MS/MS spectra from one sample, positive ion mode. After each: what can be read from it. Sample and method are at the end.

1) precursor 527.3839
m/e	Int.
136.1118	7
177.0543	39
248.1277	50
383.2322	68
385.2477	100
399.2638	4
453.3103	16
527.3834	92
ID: Tentative composition C32H51N2O4+. This ion alone may not settle the call. Confidence 0.60. It comes off at 6.7 min.
Fragment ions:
- m/z 136.1118 C9H14N+
- m/z 248.1277 C14H18NO3+
- m/z 383.2322 C23H31N2O3+
- m/z 385.2477 C23H33N2O3+
- m/z 399.2638 C24H35N2O3+
- m/z 453.3103 C28H41N2O3+
- m/z 527.3834 C32H51N2O4+ precursor

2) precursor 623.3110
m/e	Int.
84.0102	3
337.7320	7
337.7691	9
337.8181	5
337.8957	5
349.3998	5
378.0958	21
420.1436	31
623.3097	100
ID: Tentatively Tetrandrine, COc1ccc2cc1Oc1ccc(cc1)CC1c3cc(c(OC)cc3CCN1C)Oc1c(OC)c(OC)cc3c1C(C2)N(C)CC3 (C38H42N2O6, [M+H]+). Confidence 0.53. It comes off at 6.7 min.
Fragment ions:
- m/z 378.0958 C21H16NO6+
- m/z 420.1436 C24H22NO6+
- m/z 623.3097 C38H43N2O6+ precursor
Chance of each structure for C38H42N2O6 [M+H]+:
- 0.53 Tetrandrine, COc1ccc2cc1Oc1ccc(cc1)CC1c3cc(c(OC)cc3CCN1C)Oc1c(OC)c(OC)cc3c1C(C2)N(C)CC3
- 0.03 COc1cc2ccc1Oc1ccc(cc1)CC1c3cc(c(OC)cc3CCN1C)Oc1c(OC)c(OC)cc3c1C(C2)N(C)CC3
- 0.44 none of these

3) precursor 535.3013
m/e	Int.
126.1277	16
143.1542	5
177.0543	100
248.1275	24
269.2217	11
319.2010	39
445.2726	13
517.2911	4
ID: Likely formula C28H42N2O8 ([M+H]+, ion C28H43N2O8+). Confidence 0.74. It comes off at 6.7 min.
Fragment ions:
- m/z 126.1277 C8H16N+
- m/z 143.1542 C8H19N2+
- m/z 248.1275 C14H18NO3+
- m/z 269.2217 C15H29N2O2+
- m/z 319.2010 C18H27N2O3+
- m/z 517.2911 C28H41N2O7+

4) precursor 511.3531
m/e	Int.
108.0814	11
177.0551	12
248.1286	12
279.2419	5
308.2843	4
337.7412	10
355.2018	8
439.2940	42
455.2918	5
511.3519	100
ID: Candidate ion formulas, none certain: C31H47N2O4+ 0.22. Precursor loses C4H8 to 455.2918. It comes off at 6.8 min.

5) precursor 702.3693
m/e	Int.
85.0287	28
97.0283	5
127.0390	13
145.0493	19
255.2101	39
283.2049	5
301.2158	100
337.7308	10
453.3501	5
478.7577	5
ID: Tentative composition C34H56NO14+. Likely class: Prenol lipids. Confidence 0.57. It comes off at 6.8 min.
Fragment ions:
- m/z 85.0287 C4H5O2+
- m/z 97.0283 C5H5O2+
- m/z 127.0390 C6H7O3+
- m/z 145.0493 C6H9O4+
- m/z 255.2101 C19H27+
- m/z 283.2049 C20H27O+
- m/z 301.2158 C20H29O2+

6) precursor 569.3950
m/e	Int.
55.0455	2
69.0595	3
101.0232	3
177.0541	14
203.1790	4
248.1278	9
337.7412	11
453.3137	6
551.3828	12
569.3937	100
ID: Tentative composition C34H53N2O5+. Confidence 0.52. It comes off at 6.9 min.
Fragment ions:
- m/z 101.0232 C4H5O3+
- m/z 203.1790 C15H23+
- m/z 248.1278 C14H18NO3+
- m/z 453.3137 C33H41O+
- m/z 551.3828 C34H51N2O4+
- m/z 569.3937 C34H53N2O5+ precursor

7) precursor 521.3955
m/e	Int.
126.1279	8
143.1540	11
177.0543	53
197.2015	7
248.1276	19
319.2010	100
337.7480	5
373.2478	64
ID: By mass alone: 143.1540 C8H19N2+, 126.1279 C8H16N+. It comes off at 6.9 min.

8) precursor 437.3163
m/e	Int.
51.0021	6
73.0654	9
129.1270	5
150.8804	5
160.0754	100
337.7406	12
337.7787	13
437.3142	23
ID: Likely formula C28H40N2O2 ([M+H]+, ion C28H41N2O2+). Confidence 0.78. It comes off at 7.0 min.
Fragment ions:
- m/z 73.0654 C4H9O+
- m/z 129.1270 C8H17O+
- m/z 160.0754 C10H10NO+
- m/z 437.3142 C28H41N2O2+ precursor

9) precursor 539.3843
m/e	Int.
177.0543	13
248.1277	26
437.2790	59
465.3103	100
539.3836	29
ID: Tentative composition C33H51N2O4+. Confidence 0.73. It comes off at 7.0 min.
Fragment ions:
- m/z 248.1277 C14H18NO3+
- m/z 437.2790 C27H37N2O3+
- m/z 465.3103 C29H41N2O3+
- m/z 539.3836 C33H51N2O4+ precursor

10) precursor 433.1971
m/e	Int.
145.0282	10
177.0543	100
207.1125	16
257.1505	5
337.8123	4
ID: Tentative composition C22H29N2O7+. Confidence 0.73. It comes off at 7.1 min.
Fragment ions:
- m/z 145.0282 C9H5O2+
- m/z 207.1125 C11H15N2O2+

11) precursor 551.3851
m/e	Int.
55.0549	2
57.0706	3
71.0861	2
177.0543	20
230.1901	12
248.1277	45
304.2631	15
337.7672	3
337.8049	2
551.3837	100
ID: Candidate ion formulas, none certain: C34H51N2O4+ 0.11. It comes off at 7.2 min.

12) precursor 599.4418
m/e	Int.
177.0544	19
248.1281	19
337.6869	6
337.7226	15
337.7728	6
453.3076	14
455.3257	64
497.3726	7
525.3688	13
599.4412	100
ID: Candidate ion formulas, none certain: C36H59N2O5+ 0.51. If C36H59N2O5+: fragments: 525.3688 C32H49N2O4+, 497.3726 C31H49N2O3+, 455.3257 C28H43N2O3+, 248.1281 C14H18NO3+. It comes off at 7.2 min.

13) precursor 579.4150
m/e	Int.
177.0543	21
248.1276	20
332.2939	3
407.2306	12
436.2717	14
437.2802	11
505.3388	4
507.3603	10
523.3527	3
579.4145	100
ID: Tentative composition C36H55N2O4+. Confidence 0.81. It comes off at 7.3 min.
Fragment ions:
- m/z 248.1276 C14H18NO3+
- m/z 332.2939 C22H38NO+
- m/z 436.2717 C27H36N2O3+•
- m/z 437.2802 C27H37N2O3+
- m/z 523.3527 C32H47N2O4+
- m/z 579.4145 C36H55N2O4+ precursor

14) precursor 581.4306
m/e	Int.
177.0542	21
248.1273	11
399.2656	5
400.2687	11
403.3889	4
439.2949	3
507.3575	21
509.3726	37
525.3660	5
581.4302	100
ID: Tentative composition C36H57N2O4+. Confidence 0.71. It comes off at 7.3 min.
Fragment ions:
- m/z 248.1273 C14H18NO3+
- m/z 439.2949 C27H39N2O3+
- m/z 507.3575 C32H47N2O3+
- m/z 509.3726 C32H49N2O3+
- m/z 581.4302 C36H57N2O4+ precursor
Chance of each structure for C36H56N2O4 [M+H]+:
- 0.17 CCCCCCCCCCCCC(C#N)(CCCN(C)CCc1cccc(OC)c1)c1cc(OC)c(OC)c(OC)c1
- 0.04 CCC1(C)C=CC=C(C2=CC=CC(C)(CC)C=C2OCC(=O)NCC(C)(C)CC(C)(C)CNC(=O)OC(C)(C)C)C=C1
- 0.03 [C-]#[N+]C1=C(O)C(C)(C)C2CCC3(C)C(CC(=O)C4C5C(C)C(C)CCC5(CNC(=O)OC(C)(C)C)CCC43C)C2(C)C1
- 0.76 none of these

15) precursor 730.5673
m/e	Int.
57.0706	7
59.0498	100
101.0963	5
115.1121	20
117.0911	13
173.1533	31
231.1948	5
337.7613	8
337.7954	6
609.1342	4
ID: Likely formula C37H76O12 ([M+NH4]+, ion C37H80NO12+). Confidence 0.88. It comes off at 7.4 min.
Fragment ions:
- m/z 57.0706 C4H9+
- m/z 59.0498 C3H7O+
- m/z 101.0963 C6H13O+
- m/z 115.1121 C7H15O+
- m/z 117.0911 C6H13O2+
- m/z 173.1533 C10H21O2+
- m/z 231.1948 C13H27O3+
Chance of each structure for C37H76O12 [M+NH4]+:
- 0.24 CCCCOCC(C)OCC(C)OCC(C)OCC(C)OCC(C)OCC(C)OCC(C)OCC(C)OCC(C)OCC(C)OCC(C)O
- 0.20 CCCCOC(C)COC(C)COC(C)COC(C)COC(C)COC(C)COC(C)COC(C)COC(C)COC(C)COC(C)CO
- 0.03 CCCCOCCCOCCCOCCCOCCCOCCCOCCCOCCCOCCCOCCCOCCCOCCCO
- 0.53 none of these

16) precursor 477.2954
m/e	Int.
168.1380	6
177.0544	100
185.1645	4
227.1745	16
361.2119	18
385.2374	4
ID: Tentative composition C26H41N2O6+. Confidence 0.68. It comes off at 7.4 min.
Fragment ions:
- m/z 168.1380 C10H18NO+
- m/z 185.1645 C10H21N2O+
- m/z 227.1745 C12H23N2O2+
- m/z 361.2119 C20H29N2O4+
- m/z 385.2374 C24H33O4+

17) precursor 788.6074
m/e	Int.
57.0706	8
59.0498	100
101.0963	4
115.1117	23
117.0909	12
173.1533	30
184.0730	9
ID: Likely formula C40H82O13 ([M+NH4]+, ion C40H86NO13+). Likely class: Organooxygen compounds. Confidence 0.88. It comes off at 8.0 min.
Fragment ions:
- m/z 57.0706 C4H9+
- m/z 59.0498 C3H7O+
- m/z 101.0963 C6H13O+
- m/z 115.1117 C7H15O+
- m/z 117.0909 C6H13O2+
- m/z 173.1533 C10H21O2+
Chance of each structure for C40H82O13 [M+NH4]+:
- 0.40 CCCCOCC(C)OCC(C)OCC(C)OCC(C)OCC(C)OCC(C)OCC(C)OCC(C)OCC(C)OCC(C)OCC(C)OCC(C)O
- 0.26 CCCCOC(C)COC(C)COC(C)COC(C)COC(C)COC(C)COC(C)COC(C)COC(C)COC(C)COC(C)COC(C)CO
- 0.34 none of these

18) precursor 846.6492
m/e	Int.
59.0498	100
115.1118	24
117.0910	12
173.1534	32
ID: By mass alone: 173.1534 C10H21O2+, 117.0910 C6H13O2+, 115.1118 C7H15O+. It comes off at 8.4 min.

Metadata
Source: Nandina domestica
Mass spectrometer: Orbitrap Fusion
Run details: material: stem; setting: botanical garden, adult live plants
Dataset: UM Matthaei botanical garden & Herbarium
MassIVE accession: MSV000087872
